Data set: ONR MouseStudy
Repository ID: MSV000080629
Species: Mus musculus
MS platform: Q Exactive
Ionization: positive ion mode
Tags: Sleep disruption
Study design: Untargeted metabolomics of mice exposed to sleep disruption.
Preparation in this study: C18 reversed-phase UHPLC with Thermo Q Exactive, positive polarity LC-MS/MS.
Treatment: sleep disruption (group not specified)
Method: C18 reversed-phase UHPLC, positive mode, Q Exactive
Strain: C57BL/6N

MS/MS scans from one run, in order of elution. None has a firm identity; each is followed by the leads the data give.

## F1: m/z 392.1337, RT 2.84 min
Very strong, 50-100%:
271.096 [C16H15O4+ (C3H7NO4 lost)], 357.097 [C19H17O7+ (H2O + NH3 lost)]
Strong, 20-50%:
161.060 [C10H9O2+], 203.070 [C12H11O3+ (C7H11NO5 lost)], 297.075 [C17H13O5+ (C2H9NO3 lost)], 313.106 [C18H17O5+ (CH5NO3 lost)], 358.100
Medium, 5-20%:
149.060 [C9H9O2+], 195.065 [C10H11O4+ (C9H11NO4 lost)], 311.091 [C18H15O5+ (CH7NO3 lost)]
Assignment: Ion C19H22NO8+, likely [M+NH4]+ of C19H18O8; structure open. (p = 0.90)

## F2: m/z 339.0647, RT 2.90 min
Very strong, 50-100%:
236.038 [C11H10NO3S+ (C3H5NO3 lost)]
Strong, 20-50%:
339.064 [C14H15N2O6S+ (precursor)]
Medium, 5-20%:
84.081 [C5H10N+], 163.039 [C9H7O3+ (C5H8N2O3S lost)], 177.055 [C10H9O3+ (C4H6N2O3S lost)], 177.102 [C10H13N2O+ (C4H2O5S lost)], 190.032 [C10H8NOS+ (C4H7NO5 lost)], 237.041, 282.043 [C12H12NO5S+ (C2H3NO lost)], 293.058 [C13H13N2O4S+ (CH2O2 lost)]
Assignment: Ion formula probably C14H15N2O6S+. (p = 0.79)

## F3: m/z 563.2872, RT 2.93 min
Very strong, 50-100%:
343.165
Strong, 20-50%:
344.169
Medium, 5-20%:
70.065 [C4H8N+], 86.097 [C5H12N+], 110.071 [C5H8N3+], 120.081 [C8H10N+], 192.078 [C12H11NNa+], 438.202, 439.209 [C24H32NaO6+ (C5H8N4 lost)], 484.301
Assignment: Ion formula probably C29H40N4NaO6+. Another ion of the same compound would help confirm this. (p = 0.60)

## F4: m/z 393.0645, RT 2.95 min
Very strong, 50-100%:
315.031 [C16H9ClFN2O2+ (C2H6O3 lost)], 333.042 [C16H11ClFN2O3+ (C2H4O2 lost)]
Strong, 20-50%:
83.049 [C5H7O+], 86.097, 120.081 [C8H10N+], 273.021, 316.036
Medium, 5-20%:
70.065 [C4H8N+], 81.070 [C6H9+], 334.045
Assignment: Ion formula probably C18H15ClFN2O5+. (p = 0.68).
Candidates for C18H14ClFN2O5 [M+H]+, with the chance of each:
- 0.22 COC(=O)C12CCCC1C(c1cc(N3C(=O)C=CC3=O)c(F)cc1Cl)=NO2
- 0.78 not listed

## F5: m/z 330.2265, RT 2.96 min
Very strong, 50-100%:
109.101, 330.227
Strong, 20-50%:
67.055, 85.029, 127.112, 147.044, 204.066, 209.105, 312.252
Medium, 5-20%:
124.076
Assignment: Small ions: 109.101 C8H13+, 85.029 C4H5O2+, 67.055 C5H7+. Tentative formulas, best first: C17H32NO5+ 0.20. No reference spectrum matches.

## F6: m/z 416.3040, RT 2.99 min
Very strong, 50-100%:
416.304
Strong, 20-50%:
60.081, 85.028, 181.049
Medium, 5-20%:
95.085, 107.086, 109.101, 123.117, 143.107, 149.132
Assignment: Small ions: 149.132 C11H17+, 123.117 C9H15+, 109.101 C8H13+, 107.086 C8H11+, 95.085 C7H11+, 85.028 C4H5O2+, 60.081 C3H10N+. Possible markers: 85.028 (the acylcarnitine marker). No confident formula. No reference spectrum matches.

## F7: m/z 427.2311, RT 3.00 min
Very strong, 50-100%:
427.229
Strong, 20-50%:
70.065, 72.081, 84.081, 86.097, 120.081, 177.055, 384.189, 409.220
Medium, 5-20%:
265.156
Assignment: Neutral losses: H2O to 409.220. Small ions: 120.081 C8H10N+, 86.097 C5H12N+, 84.081 C5H10N+, 72.081 C4H10N+, 70.065 C4H8N+. Possible markers: 120.081 (phenylalanine immonium), 86.097 (leucine or isoleucine immonium), 84.081 (lysine or pipecolate immonium). No confident formula. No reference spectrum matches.

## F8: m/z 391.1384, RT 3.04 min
Very strong, 50-100%:
313.106 [C18H17O5+ (C2H6O3 lost)], 355.118 [C20H19O6+ (2 H2O lost)]
Strong, 20-50%:
281.080 [C17H13O4+ (C3H10O4 lost)], 356.121
Medium, 5-20%:
271.096 [C16H15O4+ (C4H8O4 lost)], 282.085, 314.110
Weak, 0-5%:
149.023 [C8H5O3+], 253.085 [C16H13O3+ (C4H10O5 lost)], 298.083
Assignment: Ion C20H23O8+, likely [M+H]+ of C20H22O8; structure open. (p = 0.86).
Candidates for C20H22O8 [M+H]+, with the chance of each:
- 0.30 COc1cc(CCC(=O)O)cc(-c2cc(CCC(=O)O)cc(OC)c2O)c1O
- 0.04 COc1ccc(-c2c(CCC(=O)O)cc(OC)c(OC)c2OC)c(C(=O)O)c1
- 0.66 not listed

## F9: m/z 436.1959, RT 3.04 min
Very strong, 50-100%:
70.065 [C4H8N+], 81.070 [C6H9+], 84.081 [C5H10N+], 86.096 [C5H12N+], 95.049 [C6H7O+], 116.071 [C5H10NO2+], 118.086 [C5H12NO2+], 120.081 [C8H10N+], 121.101 [C9H13+], 147.044 [C9H7O2+]
Assignment: Ion formula probably C22H30NO8+. (p = 0.77)

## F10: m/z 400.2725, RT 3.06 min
Very strong, 50-100%:
400.271 [C21H38NO6+ (precursor)]
Strong, 20-50%:
85.029 [C4H5O2+]
Medium, 5-20%:
60.081 [C3H10N+], 72.081 [C4H10N+], 81.070 [C6H9+], 93.070 [C7H9+], 95.086 [C7H11+], 119.086 [C9H11+], 161.133 [C12H17+], 383.326
Assignment: A weak lead: CAR 14:2;O2, C21H37NO6, [M+H]+. (p = 0.87)

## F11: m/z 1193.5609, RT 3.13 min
Very strong, 50-100%:
85.029 [C4H5O2+], 97.028 [C5H5O2+], 105.018 [C3H5O4+], 127.039 [C6H7O3+]
Strong, 20-50%:
109.028 [C6H5O2+], 141.018 [C6H5O4+], 145.049 [C6H9O4+], 231.050 [C9H11O7+], 421.347 [C30H45O+], 439.357 [C30H47O2+]
Assignment: Ion formula probably C56H89O27+. (p = 0.89)

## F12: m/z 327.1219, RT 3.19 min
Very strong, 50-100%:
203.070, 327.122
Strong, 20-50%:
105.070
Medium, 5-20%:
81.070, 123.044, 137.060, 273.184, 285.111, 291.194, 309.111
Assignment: Neutral losses: H2O to 309.111, C2H2O to 285.111. Small ions: 105.070 C8H9+, 81.070 C6H9+. No confident formula. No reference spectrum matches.

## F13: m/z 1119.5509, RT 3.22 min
Very strong, 50-100%:
85.029 [C4H5O2+], 97.028 [C5H5O2+], 109.028 [C6H5O2+], 127.039 [C6H7O3+], 145.050 [C6H9O4+], 205.071 [C8H13O6+]
Strong, 20-50%:
141.018 [C6H5O4+], 187.060 [C8H11O5+], 421.345 [C30H45O+], 439.356 [C30H47O2+]
Assignment: Ion formula probably C54H87O24+. Another ion of the same compound would help confirm this. (p = 0.68)

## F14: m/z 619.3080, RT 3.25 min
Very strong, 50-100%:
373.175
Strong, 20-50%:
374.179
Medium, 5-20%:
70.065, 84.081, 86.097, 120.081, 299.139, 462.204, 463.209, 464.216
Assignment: Small ions: 120.081 C8H10N+, 86.097 C5H12N+, 84.081 C5H10N+, 70.065 C4H8N+. No confident formula. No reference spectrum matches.

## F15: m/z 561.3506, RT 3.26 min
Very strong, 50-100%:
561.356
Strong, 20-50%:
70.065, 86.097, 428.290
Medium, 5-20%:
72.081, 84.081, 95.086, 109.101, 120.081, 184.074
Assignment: Small ions: 120.081 C8H10N+, 109.101 C8H13+, 95.086 C7H11+, 86.097 C5H12N+, 84.081 C5H10N+, 72.081 C4H10N+, 70.065 C4H8N+. Possible markers: 120.081 (phenylalanine immonium), 84.081 (lysine or pipecolate immonium), 70.065 (proline immonium). No confident formula. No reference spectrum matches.

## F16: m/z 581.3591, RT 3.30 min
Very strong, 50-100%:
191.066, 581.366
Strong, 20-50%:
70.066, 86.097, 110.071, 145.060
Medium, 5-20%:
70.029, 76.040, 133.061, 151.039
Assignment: Small ions: 145.060 C5H9N2O3+, 86.097 C5H12N+, 76.040 C2H6NO2+, 70.066 C4H8N+, 70.029 C3H4NO+. Possible markers: 86.097 (leucine or isoleucine immonium), 70.066 (proline immonium). No confident formula. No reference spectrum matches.

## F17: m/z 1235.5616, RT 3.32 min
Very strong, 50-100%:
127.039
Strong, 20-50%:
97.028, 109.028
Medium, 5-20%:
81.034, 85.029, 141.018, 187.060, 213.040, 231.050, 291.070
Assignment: Small ions: 85.029 C4H5O2+. No confident formula. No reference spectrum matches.

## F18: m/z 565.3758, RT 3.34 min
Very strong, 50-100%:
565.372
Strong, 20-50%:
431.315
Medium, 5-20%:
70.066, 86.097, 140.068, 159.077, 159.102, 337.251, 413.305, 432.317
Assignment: Small ions: 159.102 C8H15O3+, 86.097 C5H12N+, 70.066 C4H8N+. Possible markers: 86.097 (leucine or isoleucine immonium), 70.066 (proline immonium). No confident formula. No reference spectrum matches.

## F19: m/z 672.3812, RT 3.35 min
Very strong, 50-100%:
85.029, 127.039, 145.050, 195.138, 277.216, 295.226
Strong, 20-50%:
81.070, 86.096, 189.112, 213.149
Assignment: Small ions: 86.096 C5H12N+, 85.029 C4H5O2+, 81.070 C6H9+. Possible markers: 86.096 (leucine or isoleucine immonium). Tentative formulas, best first: C30H58NO15+ 0.29. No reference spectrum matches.

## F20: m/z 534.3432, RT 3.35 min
Very strong, 50-100%:
110.060 [C6H8NO+]
Strong, 20-50%:
70.065 [C4H8N+], 73.029 [C3H5O2+], 81.034 [C5H5O+], 89.060, 129.066, 130.050 [C5H8NO3+], 133.086, 147.076, 335.235
Assignment: Ion formula probably C30H48NO7+. (p = 0.55)

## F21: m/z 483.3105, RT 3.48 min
Very strong, 50-100%:
89.060, 95.086 [C7H11+], 105.070 [C8H9+], 107.086 [C8H11+], 109.101 [C8H13+], 119.086 [C9H11+], 145.101 [C11H13+], 159.117 [C12H15+], 173.133 [C13H17+], 175.148 [C13H19+]
Assignment: Ion formula probably C30H43O5+. (p = 0.88)

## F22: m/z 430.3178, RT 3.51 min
Very strong, 50-100%:
118.086 [C5H12NO2+]
Strong, 20-50%:
85.029 [C4H5O2+], 430.317 [C23H44NO6+ (precursor)]
Medium, 5-20%:
60.081 [C3H10N+], 67.055 [C5H7+], 81.070 [C6H9+], 95.085 [C7H11+], 107.086 [C8H11+], 109.101 [C8H13+], 121.101 [C9H13+]
Assignment: A weak lead: CAR 16:1;O2, C23H43NO6, [M+H]+. This scan alone may not settle the call. (p = 0.56)

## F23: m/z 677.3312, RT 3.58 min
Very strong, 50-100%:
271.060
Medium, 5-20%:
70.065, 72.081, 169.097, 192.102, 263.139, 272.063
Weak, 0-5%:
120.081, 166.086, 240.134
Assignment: Small ions: 72.081 C4H10N+, 70.065 C4H8N+. Possible markers: 70.065 (proline immonium). No confident formula. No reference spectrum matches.

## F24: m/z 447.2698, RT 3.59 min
Very strong, 50-100%:
447.272 [C24H40NaO6+ (precursor)]
Strong, 20-50%:
151.075 [C9H11O2+]
Medium, 5-20%:
74.097, 81.070 [C6H9+], 85.029 [C4H5O2+], 95.085 [C7H11+], 121.101 [C9H13+], 133.101 [C10H13+], 136.062, 159.117 [C12H15+]
Assignment: Ion formula probably C24H40NaO6+. Another ion of the same compound would help confirm this. (p = 0.74)

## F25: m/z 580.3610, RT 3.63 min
Very strong, 50-100%:
173.056 [C6H9N2O4+], 319.242, 337.252 [C24H33O+], 509.301 [C30H41N2O5+ (H9NO3 lost)], 527.312 [C30H43N2O6+ (2 H2O + NH3 lost)]
Strong, 20-50%:
159.117 [C12H15+], 161.060 [C10H9O2+], 161.133 [C12H17+], 191.067 [C6H11N2O5+], 355.263 [C24H35O2+]
Assignment: Ion C30H50N3O8+, likely [M+NH4]+ of C30H46N2O8; structure open. (p = 0.71)

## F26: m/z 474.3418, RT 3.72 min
Very strong, 50-100%:
85.029 [C4H5O2+], 474.343 [C25H48NO7+ (precursor)]
Strong, 20-50%:
277.216
Medium, 5-20%:
60.081 [C3H10N+], 81.070 [C6H9+], 95.086 [C7H11+], 107.086 [C8H11+], 121.101 [C9H13+], 135.117 [C10H15+], 379.249 [C22H35O5+ (C3H13NO2 lost)]
Assignment: A weak lead: CAR 18:1;O3, C25H47NO7, [M+H]+. (p = 0.70)

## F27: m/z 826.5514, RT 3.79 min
Very strong, 50-100%:
351.232 [C24H31O2+], 369.242 [C24H33O3+], 387.253 [C24H35O4+], 405.264 [C24H37O5+]
Strong, 20-50%:
323.236 [C23H31O+], 388.257, 406.267
Medium, 5-20%:
97.028 [C5H5O2+], 305.224 [C23H29+], 352.236
Assignment: Ion C48H76NO10+, likely [2M+NH4]+ of C24H36O5; structure open. Another ion of the same compound would help confirm this. (p = 0.73)

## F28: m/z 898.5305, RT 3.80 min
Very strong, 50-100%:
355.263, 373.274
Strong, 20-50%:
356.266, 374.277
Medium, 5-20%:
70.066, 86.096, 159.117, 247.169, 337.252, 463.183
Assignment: Small ions: 159.117 C12H15+, 86.096 C5H12N+, 70.066 C4H8N+. No confident formula. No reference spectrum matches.

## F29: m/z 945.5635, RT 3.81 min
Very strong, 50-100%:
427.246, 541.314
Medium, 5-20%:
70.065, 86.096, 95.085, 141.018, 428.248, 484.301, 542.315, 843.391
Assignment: Small ions: 95.085 C7H11+, 86.096 C5H12N+, 70.065 C4H8N+. Possible markers: 70.065 (proline immonium). No confident formula. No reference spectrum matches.

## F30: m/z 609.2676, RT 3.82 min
Very strong, 50-100%:
368.174, 609.265 [C33H38N4NaO6+ (precursor)]
Strong, 20-50%:
275.115, 276.123 [C15H18NO4+], 277.130, 309.121, 321.120, 397.212, 426.179, 441.203
Assignment: Ion formula probably C33H38N4NaO6+. (p = 0.55)

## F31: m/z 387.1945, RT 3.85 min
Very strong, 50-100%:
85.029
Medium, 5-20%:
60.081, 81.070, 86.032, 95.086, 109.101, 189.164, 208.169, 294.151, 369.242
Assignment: Small ions: 109.101 C8H13+, 95.086 C7H11+, 85.029 C4H5O2+, 81.070 C6H9+, 60.081 C3H10N+. Possible markers: 85.029 (the acylcarnitine marker). Tentative formulas, best first: C18H31N2O5S+ 0.15. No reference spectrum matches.

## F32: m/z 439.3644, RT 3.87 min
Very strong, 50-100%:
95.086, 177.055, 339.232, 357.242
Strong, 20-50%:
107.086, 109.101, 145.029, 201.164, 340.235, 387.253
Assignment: Small ions: 109.101 C8H13+, 107.086 C8H11+, 95.086 C7H11+. No confident formula. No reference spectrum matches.

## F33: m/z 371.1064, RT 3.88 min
Very strong, 50-100%:
228.048 [C13H10NOS+ (C6H9NO3 lost)]
Medium, 5-20%:
70.065 [C4H8N+], 116.071 [C5H10NO2+], 229.051, 274.053 [C14H12NO3S+ (C5H7NO lost)], 353.248, 371.106 [C19H19N2O4S+ (precursor)]
Weak, 0-5%:
86.097 [C5H12N+], 132.102, 256.042 [C14H10NO2S+ (C5H9NO2 lost)]
Assignment: Ion formula probably C19H19N2O4S+. Likely class: Carboxylic acids and derivatives. (p = 0.70)

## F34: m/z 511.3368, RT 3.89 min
Very strong, 50-100%:
150.091 [C9H12NO+], 439.296 [C27H39N2O3+ (H8O4 lost)], 457.306 [C27H41N2O4+ (3 H2O lost)]
Strong, 20-50%:
440.298, 458.309, 511.344
Medium, 5-20%:
70.066 [C4H8N+], 81.070 [C6H9+], 344.258 [C22H34NO2+ (C5H13NO5 lost)], 493.328 [C27H45N2O6+ (H2O lost)]
Assignment: Ion C27H47N2O7+, likely [M+H]+ of C27H46N2O7; structure open. This scan alone may not settle the call. (p = 0.72)
